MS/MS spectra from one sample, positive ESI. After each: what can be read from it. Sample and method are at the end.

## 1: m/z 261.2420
41.039/56 [C3H5+]  43.055/155 [C3H7+]  45.034/999 [C2H5O+]  57.070/313 [C4H9+]  71.085/161 [C5H11+]  85.101/155 [C6H13+]  89.060/187  107.071/72 [C4H11O3+]
ID: Likely 2-(2-undecoxyethoxy)ethanol, CCCCCCCCCCCOCCOCCO or a close isomer (C15H32O3, [M+H]+). RT = 48.4 min.
Structure candidates for C15H32O3 [M+H]+, most likely first: 2-(2-undecoxyethoxy)ethanol, CCCCCCCCCCCOCCOCCO: 74%; something else: 26%

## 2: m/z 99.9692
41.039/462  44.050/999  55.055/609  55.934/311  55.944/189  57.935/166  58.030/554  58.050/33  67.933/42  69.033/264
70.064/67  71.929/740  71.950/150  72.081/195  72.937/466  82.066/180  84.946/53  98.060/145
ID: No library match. No formula scored well. RT = 48.4 min

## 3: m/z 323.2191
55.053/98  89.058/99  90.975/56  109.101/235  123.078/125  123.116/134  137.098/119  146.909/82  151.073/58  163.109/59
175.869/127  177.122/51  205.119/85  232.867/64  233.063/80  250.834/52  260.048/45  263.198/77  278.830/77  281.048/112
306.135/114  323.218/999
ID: Tentative composition C17H32NaO4+. RT = 48.5 min

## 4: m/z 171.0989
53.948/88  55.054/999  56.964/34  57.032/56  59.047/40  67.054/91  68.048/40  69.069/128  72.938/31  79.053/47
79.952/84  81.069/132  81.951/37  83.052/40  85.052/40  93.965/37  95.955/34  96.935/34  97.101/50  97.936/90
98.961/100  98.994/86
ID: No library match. No formula scored well. RT = 48.5 min

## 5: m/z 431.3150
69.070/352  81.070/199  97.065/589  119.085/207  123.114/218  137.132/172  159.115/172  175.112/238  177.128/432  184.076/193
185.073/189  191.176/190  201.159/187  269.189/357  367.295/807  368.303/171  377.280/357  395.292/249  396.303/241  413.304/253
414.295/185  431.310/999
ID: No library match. No formula scored well. Mass differences fit H2O to 413.304, 2 H2O to 395.292. Small ions: 137.132 C10H17+, 119.085 C9H11+, 97.065 C6H9O+, 81.070 C6H9+, 69.070 C5H9+. RT = 48.6 min

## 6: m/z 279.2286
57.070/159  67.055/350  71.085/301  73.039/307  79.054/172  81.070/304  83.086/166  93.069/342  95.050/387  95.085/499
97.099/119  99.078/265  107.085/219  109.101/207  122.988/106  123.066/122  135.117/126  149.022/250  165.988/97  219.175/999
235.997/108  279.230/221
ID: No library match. No formula scored well. Small ions: 83.086 C6H11+, 79.054 C6H7+, 73.039 C2H5N2O+, 71.085 C5H11+, 67.055 C5H7+, 57.070 C4H9+. RT = 48.7 min

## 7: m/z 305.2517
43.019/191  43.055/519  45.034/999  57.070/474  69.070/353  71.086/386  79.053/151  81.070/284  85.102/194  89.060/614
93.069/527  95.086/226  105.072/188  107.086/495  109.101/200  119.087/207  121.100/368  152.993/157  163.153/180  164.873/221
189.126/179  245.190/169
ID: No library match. No formula scored well. Small ions: 95.086 C7H11+, 93.069 C7H9+, 89.060 C4H9O2+, 81.070 C6H9+, 79.053 C6H7+, 71.086 C5H11+, 69.070 C5H9+, 57.070 C4H9+, 45.034 C2H5O+, 43.055 C3H7+. RT = 48.9 min

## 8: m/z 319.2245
43.054/114 [C3H7+]  45.034/145 [C2H5O+]  53.039/196 [C4H5+]  55.018/199 [C3H3O+]  57.070/173 [C4H9+]  81.069/247 [C6H9+]  87.044/999 [C4H7O2+]  91.054/452 [C7H7+]  93.069/416 [C7H9+]  95.085/183 [C7H11+]
97.065/397 [C6H9O+]  111.079/146 [C7H11O+]  112.084/127  121.100/156 [C9H13+]  131.082/203  133.099/192  161.131/112  185.091/207  189.163/223 [C14H21+]  207.173/119 [C12H24NaO+]
225.055/155  240.890/112
ID: Tentative composition C18H32NaO3+. RT = 49.1 min

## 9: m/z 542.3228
86.096/200 [C5H12N+]  146.981/530 [C2H5NaO4P+]  337.273/134 [C21H37O3+]  359.254/43 [C21H36NaO3+]  483.247/999 [C23H41NaO7P+ (C3H9N lost)]  484.250/120  542.320/929 [C26H50NNaO7P+ precursor]
ID: Likely formula C26H50NO7P ([M+Na]+, ion C26H50NNaO7P+). Likely class: Glycerophospholipids. RT = 49.2 min

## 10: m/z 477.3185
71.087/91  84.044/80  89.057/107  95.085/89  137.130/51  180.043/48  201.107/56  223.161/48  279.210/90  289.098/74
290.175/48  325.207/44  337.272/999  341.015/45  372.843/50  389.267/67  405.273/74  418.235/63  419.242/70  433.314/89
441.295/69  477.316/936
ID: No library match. No formula scored well. Small ions: 95.085 C7H11+, 84.044 C4H6NO+. RT = 49.3 min

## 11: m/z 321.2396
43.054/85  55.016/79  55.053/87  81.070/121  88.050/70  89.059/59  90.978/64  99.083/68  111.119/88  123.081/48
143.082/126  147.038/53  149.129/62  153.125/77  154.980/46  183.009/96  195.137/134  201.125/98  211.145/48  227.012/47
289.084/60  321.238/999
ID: Tentative composition C18H34NaO3+. The call may need more than this one scan. RT = 49.6 min

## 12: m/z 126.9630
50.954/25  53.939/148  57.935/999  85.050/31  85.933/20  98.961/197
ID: Likely inorganic or metal-containing ion. RT = 49.7 min

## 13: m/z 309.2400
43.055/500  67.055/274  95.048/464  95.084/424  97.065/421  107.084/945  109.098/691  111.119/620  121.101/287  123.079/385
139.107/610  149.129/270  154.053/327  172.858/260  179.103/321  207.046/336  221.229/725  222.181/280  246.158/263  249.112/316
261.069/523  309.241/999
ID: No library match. No formula scored well. Small ions: 121.101 C9H13+, 97.065 C6H9O+, 43.055 C3H7+. RT = 49.8 min

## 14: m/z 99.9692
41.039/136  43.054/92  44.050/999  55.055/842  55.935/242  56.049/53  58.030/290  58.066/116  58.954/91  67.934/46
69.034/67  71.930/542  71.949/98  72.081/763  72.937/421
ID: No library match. No formula scored well. RT = 49.9 min

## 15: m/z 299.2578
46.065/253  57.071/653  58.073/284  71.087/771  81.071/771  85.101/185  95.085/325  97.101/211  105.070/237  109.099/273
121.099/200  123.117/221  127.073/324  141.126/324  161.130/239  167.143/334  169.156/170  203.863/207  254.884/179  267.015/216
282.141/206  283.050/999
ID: Ion formula C18H35O3+; adduct and structure open. RT = 49.9 min

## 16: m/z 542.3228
86.096/107 [C5H12N+]  104.107/999 [C5H14NO+]  105.111/26  146.981/55 [C2H5NaO4P+]  483.248/789 [C23H41NaO7P+ (C3H9N lost)]  484.251/92  542.321/720 [C26H50NNaO7P+ precursor]
ID: Likely formula C26H50NO7P ([M+Na]+, ion C26H50NNaO7P+). Likely class: Glycerophospholipids. RT = 49.9 min

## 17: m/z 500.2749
145.997/31  164.008/34  337.272/31  377.266/23  439.220/187 [C21H37NaO6P+ (C2H7NO lost)]  440.223/27  457.231/999 [C21H39NaO7P+ (C2H5N lost)]  458.235/98  500.274/404 [C23H44NNaO7P+ precursor]
ID: A weak lead: LPE 18:2, C23H44NO7P, [M+Na]+. RT = 50.0 min

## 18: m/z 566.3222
86.097/104 [C5H12N+]  104.107/999 [C5H14NO+]  105.111/25  146.981/35  507.248/796 [C25H41NaO7P+ (C3H9N lost)]  508.251/90  566.321/668 [C28H50NNaO7P+ precursor]
ID: Likely the lipid LPC 20:4 (C28H50NO7P, [M+Na]+). RT = 50.1 min

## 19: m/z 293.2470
43.055/50 [C3H7+]  55.018/71 [C3H3O+]  55.054/99 [C4H7+]  57.070/60 [C4H9+]  67.054/650 [C5H7+]  69.070/48 [C5H9+]  81.070/697 [C6H9+]  83.086/102 [C6H11+]  93.070/100 [C7H9+]  95.086/999 [C7H11+]
107.086/82 [C8H11+]  109.101/403 [C8H13+]  121.101/114 [C9H13+]  123.117/129 [C9H15+]  131.084/54 [C10H11+]  133.101/77 [C10H13+]  135.116/127 [C10H15+]  137.132/58 [C10H17+]  149.133/59 [C11H17+]  159.116/70 [C12H15+]
163.109/42  261.224/40
ID: A weak lead: FA 18:3 methyl ester, C19H32O2, [M+H]+. RT = 50.2 min

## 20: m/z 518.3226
86.096/193 [C5H12N+]  104.107/22  146.981/604 [C2H5NaO4P+]  313.272/247 [C19H37O3+]  314.275/24  459.247/999 [C21H41NaO7P+ (C3H9N lost)]  460.251/123  518.321/835 [C24H50NNaO7P+ precursor]
ID: A weak lead: LPC 16:0, C24H50NO7P, [M+Na]+. RT = 50.3 min

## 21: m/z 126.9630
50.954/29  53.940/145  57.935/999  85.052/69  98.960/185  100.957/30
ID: Likely inorganic or metal-containing ion. RT = 50.4 min

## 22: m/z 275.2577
43.055/221 [C3H7+]  45.034/999 [C2H5O+]  55.018/42 [C3H3O+]  57.070/389 [C4H9+]  70.063/23  71.086/287  85.101/33  89.060/216  151.878/38  165.114/22
166.870/28  168.869/24  172.015/22  189.957/31  226.856/35
ID: Likely 2-(2-dodecoxyethoxy)ethanol, CCCCCCCCCCCCOCCOCCO or a close isomer (C16H34O3, [M+H]+). Likely class: Organooxygen compounds. RT = 50.5 min.
Structure candidates for C16H34O3 [M+H]+, most likely first: 2-(2-dodecoxyethoxy)ethanol, CCCCCCCCCCCCOCCOCCO: 73%; something else: 27%

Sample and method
Source: Homo sapiens
Instrument: 6545 Q-TOF LC/MS
Study: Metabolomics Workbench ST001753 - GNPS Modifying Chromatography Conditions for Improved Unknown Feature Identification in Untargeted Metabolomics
Keywords: GNPS
Repository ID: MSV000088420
